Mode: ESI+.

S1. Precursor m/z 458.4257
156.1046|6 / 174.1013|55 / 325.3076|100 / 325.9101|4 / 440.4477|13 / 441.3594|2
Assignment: Ion formula C27H56NO4+; adduct and structure open. A better scan would help confirm this. tR 55.1 min.

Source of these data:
Organism: Mus musculus
Acquired on: LTQ Orbitrap Velos
Preparation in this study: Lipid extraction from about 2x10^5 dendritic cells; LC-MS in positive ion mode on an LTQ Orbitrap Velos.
Treatment: mock inoculum
Time: 8 h
Material: dendritic cells
Method: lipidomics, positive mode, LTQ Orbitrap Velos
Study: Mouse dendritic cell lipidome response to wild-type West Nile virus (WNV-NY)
